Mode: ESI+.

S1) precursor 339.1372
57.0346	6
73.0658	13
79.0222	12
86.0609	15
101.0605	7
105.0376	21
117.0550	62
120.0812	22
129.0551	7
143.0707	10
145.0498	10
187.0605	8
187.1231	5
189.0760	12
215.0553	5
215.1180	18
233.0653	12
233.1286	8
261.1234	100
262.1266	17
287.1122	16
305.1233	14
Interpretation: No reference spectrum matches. Tentative formulas, best first: C16H23N2O4S+ (score 0.25, explains 83%). Fragments with one fitting formula: 120.0812 C8H10N+, 117.0550 C5H9O3+, 101.0605 C5H9O2+, 86.0609 C4H8NO+, 73.0658 C4H9O+, 57.0346 C3H5O+. Possible markers: 120.0812 (phenylalanine immonium). Retention 2.6 min.

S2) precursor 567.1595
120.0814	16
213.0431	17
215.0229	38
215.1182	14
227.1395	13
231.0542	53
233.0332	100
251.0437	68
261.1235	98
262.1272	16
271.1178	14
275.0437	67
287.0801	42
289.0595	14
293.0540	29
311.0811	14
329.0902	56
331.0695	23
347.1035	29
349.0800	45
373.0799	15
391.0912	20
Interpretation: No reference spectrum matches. No formula scored well. Fragments with one fitting formula: 120.0814 C8H10N+. Possible markers: 120.0814 (phenylalanine immonium). Retention 2.6 min.

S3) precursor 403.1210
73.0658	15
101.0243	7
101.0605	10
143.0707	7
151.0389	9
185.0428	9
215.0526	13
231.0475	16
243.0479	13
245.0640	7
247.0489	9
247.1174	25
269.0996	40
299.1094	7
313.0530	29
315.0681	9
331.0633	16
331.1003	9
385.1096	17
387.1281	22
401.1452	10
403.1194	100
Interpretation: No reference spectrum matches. Tentative formulas, best first: C15H24NaO11+ (score 0.62, explains 92%); C21H23O6S+ (score 0.37, explains 92%). The first would be C15H24O11 as [M+Na]+. Assuming C15H24NaO11+: fragment formulas: 385.1096 C15H22NaO10+, 331.1003 C12H20NaO9+, 331.0633 C11H16NaO10+, 315.0681 C11H16NaO9+, 313.0530 C11H14NaO9+, 299.1094 C12H20NaO7+, 269.0996 C11H18NaO6+, 245.0640 C8H14NaO7+, 243.0479 C8H12NaO7+, 231.0475 C7H12NaO7+, 215.0526 C7H12NaO6+, 185.0428 C6H10NaO5+, 151.0389 C8H7O3+, 101.0605 C5H9O2+, 101.0243 C4H5O3+, 73.0658 C4H9O+. Retention 2.6 min.

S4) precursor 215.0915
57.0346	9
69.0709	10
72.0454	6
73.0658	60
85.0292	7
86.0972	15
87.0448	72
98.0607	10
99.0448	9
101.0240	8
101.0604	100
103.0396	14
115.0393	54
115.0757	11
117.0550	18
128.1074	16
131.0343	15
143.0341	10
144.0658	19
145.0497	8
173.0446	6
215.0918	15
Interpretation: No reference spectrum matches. No formula scored well. Fragments with one fitting formula: 144.0658 C6H10NO3+, 117.0550 C5H9O3+, 115.0393 C5H7O3+, 103.0396 C4H7O3+, 101.0604 C5H9O2+, 101.0240 C4H5O3+, 99.0448 C5H7O2+, 98.0607 C5H8NO+, 87.0448 C4H7O2+, 85.0292 C4H5O2+, 73.0658 C4H9O+, 72.0454 C3H6NO+, 69.0709 C5H9+, 57.0346 C3H5O+. Retention 2.6 min.

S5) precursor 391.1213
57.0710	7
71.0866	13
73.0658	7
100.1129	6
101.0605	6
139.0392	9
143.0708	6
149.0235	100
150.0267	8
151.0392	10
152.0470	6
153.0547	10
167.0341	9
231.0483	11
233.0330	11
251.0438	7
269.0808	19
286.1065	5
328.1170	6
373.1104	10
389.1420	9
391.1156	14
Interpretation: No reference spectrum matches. No formula scored well. Fragments with one fitting formula: 101.0605 C5H9O2+, 100.1129 C6H14N+, 73.0658 C4H9O+, 71.0866 C5H11+, 57.0710 C4H9+. Retention 2.6 min.

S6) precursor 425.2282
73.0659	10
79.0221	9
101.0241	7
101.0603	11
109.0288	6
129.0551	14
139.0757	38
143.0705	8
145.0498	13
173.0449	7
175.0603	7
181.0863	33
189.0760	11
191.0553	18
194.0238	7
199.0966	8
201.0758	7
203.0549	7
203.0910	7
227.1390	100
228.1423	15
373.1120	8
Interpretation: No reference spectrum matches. Tentative formulas, best first: C21H33N2O7+ (score 0.18, explains 87%). Fragments with one fitting formula: 101.0241 C4H5O3+, 73.0659 C4H9O+. Retention 2.6 min.

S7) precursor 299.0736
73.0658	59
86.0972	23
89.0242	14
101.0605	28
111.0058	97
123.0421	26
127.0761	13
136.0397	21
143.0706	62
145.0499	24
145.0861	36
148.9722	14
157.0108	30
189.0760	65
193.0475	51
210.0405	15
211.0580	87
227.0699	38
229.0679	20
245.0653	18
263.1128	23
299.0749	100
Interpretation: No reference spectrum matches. No formula scored well. Mass differences fit C6H8O6 to 123.0421. Fragments with one fitting formula: 101.0605 C5H9O2+, 89.0242 C3H5O3+, 86.0972 C5H12N+, 73.0658 C4H9O+. Possible markers: 86.0972 (leucine or isoleucine immonium). Retention 2.6 min.

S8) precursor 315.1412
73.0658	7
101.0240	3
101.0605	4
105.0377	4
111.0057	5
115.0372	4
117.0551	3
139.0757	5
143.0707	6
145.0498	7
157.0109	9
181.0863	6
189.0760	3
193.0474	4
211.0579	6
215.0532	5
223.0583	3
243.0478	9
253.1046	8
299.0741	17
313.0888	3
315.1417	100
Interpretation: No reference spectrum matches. No formula scored well. Fragments with one fitting formula: 117.0551 C5H9O3+, 101.0605 C5H9O2+, 101.0240 C4H5O3+, 73.0658 C4H9O+. Retention 2.6 min.

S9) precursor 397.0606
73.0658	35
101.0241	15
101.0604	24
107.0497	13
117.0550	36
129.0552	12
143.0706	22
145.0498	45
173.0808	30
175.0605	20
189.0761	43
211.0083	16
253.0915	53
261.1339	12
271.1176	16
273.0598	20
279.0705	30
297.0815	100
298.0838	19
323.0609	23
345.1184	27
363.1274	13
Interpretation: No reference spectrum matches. Tentative formulas, best first: C13H17O14+ (score 0.68, explains 80%); C17H17O9S+ (score 0.15, explains 88%). Assuming C13H17O14+: assigned ions: 323.0609 C11H15O11+, 297.0815 C10H17O10+, 279.0705 C10H15O9+, 211.0083 C5H7O9+, 189.0761 C8H13O5+, 175.0605 C7H11O5+, 173.0808 C8H13O4+, 145.0498 C6H9O4+, 129.0552 C6H9O3+, 117.0550 C5H9O3+, 107.0497 C7H7O+, 101.0604 C5H9O2+, 101.0241 C4H5O3+, 73.0658 C4H9O+. Mass differences fit C2H2O3 to 323.0609. Retention 2.6 min.

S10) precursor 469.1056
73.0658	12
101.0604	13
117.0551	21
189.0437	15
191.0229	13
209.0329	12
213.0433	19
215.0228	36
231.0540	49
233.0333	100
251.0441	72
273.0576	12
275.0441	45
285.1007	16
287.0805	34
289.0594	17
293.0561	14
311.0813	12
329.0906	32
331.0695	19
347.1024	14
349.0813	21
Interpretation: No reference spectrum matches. No formula scored well. Fragments with one fitting formula: 117.0551 C5H9O3+, 101.0604 C5H9O2+, 73.0658 C4H9O+. Retention 2.6 min.

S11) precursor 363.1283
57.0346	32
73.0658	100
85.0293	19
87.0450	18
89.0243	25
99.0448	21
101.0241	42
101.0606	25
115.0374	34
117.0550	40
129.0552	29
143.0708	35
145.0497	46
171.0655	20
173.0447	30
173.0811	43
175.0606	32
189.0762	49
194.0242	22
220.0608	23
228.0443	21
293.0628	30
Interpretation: Best ion formula, uncertain: C15H23O10+. Another ion of the same compound would help confirm this. Retention 2.6 min.
Peak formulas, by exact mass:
- 57.0346 C3H5O+
- 73.0658 C4H9O+
- 85.0293 C4H5O2+
- 87.0450 C4H7O2+
- 89.0243 C3H5O3+
- 99.0448 C5H7O2+
- 101.0241 C4H5O3+
- 101.0606 C5H9O2+
- 117.0550 C5H9O3+
- 129.0552 C6H9O3+
- 145.0497 C6H9O4+
- 171.0655 C8H11O4+
- 173.0447 C7H9O5+
- 173.0811 C8H13O4+
- 175.0606 C7H11O5+
- 189.0762 C8H13O5+

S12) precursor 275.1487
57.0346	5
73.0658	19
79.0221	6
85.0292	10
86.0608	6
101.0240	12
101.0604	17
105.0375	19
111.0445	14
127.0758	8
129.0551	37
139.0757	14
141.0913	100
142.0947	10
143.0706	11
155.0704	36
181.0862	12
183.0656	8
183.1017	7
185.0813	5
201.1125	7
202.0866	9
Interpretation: Best ion formula, uncertain: C13H23O6+. Retention 2.6 min.
Peak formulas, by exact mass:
- 57.0346 C3H5O+
- 73.0658 C4H9O+
- 85.0292 C4H5O2+
- 101.0240 C4H5O3+
- 101.0604 C5H9O2+
- 111.0445 C6H7O2+
- 127.0758 C7H11O2+
- 129.0551 C6H9O3+
- 139.0757 C8H11O2+
- 141.0913 C8H13O2+
- 155.0704 C8H11O3+
- 181.0862 C10H13O3+ (loss of C3H10O3)
- 183.1017 C10H15O3+ (loss of C3H8O3)
- 185.0813 C9H13O4+ (loss of C4H10O2)
- 201.1125 C10H17O4+ (loss of C3H6O2)

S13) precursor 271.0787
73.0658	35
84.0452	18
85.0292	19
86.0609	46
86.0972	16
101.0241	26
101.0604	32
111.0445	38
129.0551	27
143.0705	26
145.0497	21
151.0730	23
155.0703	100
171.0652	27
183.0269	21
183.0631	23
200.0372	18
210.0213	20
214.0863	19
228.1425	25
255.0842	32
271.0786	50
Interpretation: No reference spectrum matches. No formula scored well. Fragments with one fitting formula: 101.0604 C5H9O2+, 101.0241 C4H5O3+, 85.0292 C4H5O2+, 73.0658 C4H9O+. Retention 2.6 min.

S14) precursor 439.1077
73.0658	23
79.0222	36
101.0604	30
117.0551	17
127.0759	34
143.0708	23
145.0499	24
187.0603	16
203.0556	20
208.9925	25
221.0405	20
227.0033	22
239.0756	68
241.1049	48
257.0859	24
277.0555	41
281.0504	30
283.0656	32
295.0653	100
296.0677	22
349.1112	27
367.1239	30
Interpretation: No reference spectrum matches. No formula scored well. Mass differences fit C6H10O5 to 277.0555. Fragments with one fitting formula: 117.0551 C5H9O3+, 101.0604 C5H9O2+, 73.0658 C4H9O+. Retention 2.6 min.

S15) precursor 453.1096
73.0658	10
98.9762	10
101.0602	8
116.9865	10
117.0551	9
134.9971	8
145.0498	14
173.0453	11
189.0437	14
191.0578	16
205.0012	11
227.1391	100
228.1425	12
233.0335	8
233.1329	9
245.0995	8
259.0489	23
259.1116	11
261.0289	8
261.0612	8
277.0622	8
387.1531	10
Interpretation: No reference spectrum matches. No formula scored well. Fragments with one fitting formula: 117.0551 C5H9O3+, 73.0658 C4H9O+. Retention 2.6 min.

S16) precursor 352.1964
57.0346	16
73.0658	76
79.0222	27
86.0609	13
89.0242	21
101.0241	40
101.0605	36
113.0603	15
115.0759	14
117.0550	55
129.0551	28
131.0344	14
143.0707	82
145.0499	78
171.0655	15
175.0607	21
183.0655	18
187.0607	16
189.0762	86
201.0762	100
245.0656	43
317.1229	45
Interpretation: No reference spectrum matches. No formula scored well. Fragments with one fitting formula: 117.0550 C5H9O3+, 101.0605 C5H9O2+, 101.0241 C4H5O3+, 89.0242 C3H5O3+, 86.0609 C4H8NO+, 73.0658 C4H9O+, 57.0346 C3H5O+. Retention 2.6 min.

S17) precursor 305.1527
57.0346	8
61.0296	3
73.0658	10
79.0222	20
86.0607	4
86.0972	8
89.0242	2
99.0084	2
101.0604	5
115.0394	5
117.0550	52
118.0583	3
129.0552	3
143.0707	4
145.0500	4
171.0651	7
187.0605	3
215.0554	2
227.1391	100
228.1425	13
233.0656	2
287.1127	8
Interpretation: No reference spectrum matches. Tentative formulas, best first: C13H25N2O4S+ (score 0.32, explains 89%). Fragments with one fitting formula: 117.0550 C5H9O3+, 86.0972 C5H12N+, 73.0658 C4H9O+, 57.0346 C3H5O+. Retention 2.6 min.

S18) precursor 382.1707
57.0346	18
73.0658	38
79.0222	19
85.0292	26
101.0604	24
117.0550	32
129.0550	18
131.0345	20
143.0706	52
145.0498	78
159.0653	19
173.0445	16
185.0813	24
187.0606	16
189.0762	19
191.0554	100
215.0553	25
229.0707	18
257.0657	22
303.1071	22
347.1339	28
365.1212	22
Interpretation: Ion C15H28NO10+, likely [M+NH4]+ of C15H24O10; structure open. Retention 2.6 min.
Peak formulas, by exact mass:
- 57.0346 C3H5O+
- 73.0658 C4H9O+
- 85.0292 C4H5O2+
- 101.0604 C5H9O2+
- 117.0550 C5H9O3+
- 129.0550 C6H9O3+
- 131.0345 C5H7O4+
- 145.0498 C6H9O4+
- 159.0653 C7H11O4+
- 173.0445 C7H9O5+
- 185.0813 C9H13O4+
- 187.0606 C8H11O5+
- 189.0762 C8H13O5+
- 191.0554 C7H11O6+
- 303.1071 C13H19O8+ (loss of C2H9NO2)
- 347.1339 C15H23O9+ (loss of H2O + NH3)

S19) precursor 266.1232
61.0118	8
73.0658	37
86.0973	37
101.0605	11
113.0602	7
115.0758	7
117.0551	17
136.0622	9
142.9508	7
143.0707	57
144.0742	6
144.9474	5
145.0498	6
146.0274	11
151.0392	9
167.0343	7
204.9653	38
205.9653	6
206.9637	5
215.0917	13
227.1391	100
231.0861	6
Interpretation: Best ion formula, uncertain: C10H20NO7+. Another ion of the same compound would help confirm this. Retention 2.6 min.

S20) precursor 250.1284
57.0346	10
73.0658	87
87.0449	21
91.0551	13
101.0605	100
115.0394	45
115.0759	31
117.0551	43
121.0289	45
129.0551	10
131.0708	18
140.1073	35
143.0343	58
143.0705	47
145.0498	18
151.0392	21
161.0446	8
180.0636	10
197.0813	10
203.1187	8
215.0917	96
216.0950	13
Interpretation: Best ion formula, uncertain: C10H20NO6+. Retention 2.6 min.
Peak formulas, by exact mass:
- 57.0346 C3H5O+
- 73.0658 C4H9O+
- 87.0449 C4H7O2+
- 91.0551 C7H7+
- 101.0605 C5H9O2+
- 115.0394 C5H7O3+
- 115.0759 C6H11O2+
- 117.0551 C5H9O3+
- 121.0289 C7H5O2+
- 129.0551 C6H9O3+
- 131.0708 C6H11O3+
- 145.0498 C6H9O4+
- 151.0392 C8H7O3+ (loss of C2H13NO3)
- 161.0446 C6H9O5+ (loss of C4H11NO)
- 197.0813 C10H13O4+ (loss of 2 H2O + NH3)
- 215.0917 C10H15O5+ (loss of H2O + NH3)

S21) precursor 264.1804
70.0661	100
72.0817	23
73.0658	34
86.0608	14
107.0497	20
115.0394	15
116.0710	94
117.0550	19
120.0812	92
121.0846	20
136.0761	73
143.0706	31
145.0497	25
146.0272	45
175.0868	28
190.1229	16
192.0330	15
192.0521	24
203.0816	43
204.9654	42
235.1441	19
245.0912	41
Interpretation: Best ion formula, uncertain: C12H26NO5+. Retention 2.6 min.
Peak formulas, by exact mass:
- 70.0661 C4H8N+
- 72.0817 C4H10N+
- 73.0658 C4H9O+
- 86.0608 C4H8NO+
- 107.0497 C7H7O+
- 115.0394 C5H7O3+
- 116.0710 C5H10NO2+
- 117.0550 C5H9O3+
- 120.0812 C8H10N+
- 136.0761 C8H10NO+
- 145.0497 C6H9O4+

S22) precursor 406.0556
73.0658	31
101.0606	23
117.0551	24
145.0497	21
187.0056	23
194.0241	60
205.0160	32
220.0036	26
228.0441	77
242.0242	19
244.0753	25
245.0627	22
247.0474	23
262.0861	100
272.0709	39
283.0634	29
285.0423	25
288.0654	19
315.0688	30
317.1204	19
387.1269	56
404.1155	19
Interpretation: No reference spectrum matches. No formula scored well. Fragments with one fitting formula: 117.0551 C5H9O3+, 101.0606 C5H9O2+, 73.0658 C4H9O+. Retention 2.6 min.

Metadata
Species: Fusarium fujikuroi
Instrument: Q Exactive
Study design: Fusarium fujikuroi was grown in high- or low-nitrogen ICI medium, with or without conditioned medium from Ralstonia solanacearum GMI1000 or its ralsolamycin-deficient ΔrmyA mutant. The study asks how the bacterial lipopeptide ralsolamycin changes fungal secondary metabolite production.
Material: culture extract
Medium: high-nitrogen ICI medium (60 mM NH4NO3)
Treatment: conditioned medium of R. solanacearum ΔrmyA mutant (no ralsolamycin)
Title: Fusarium
Repository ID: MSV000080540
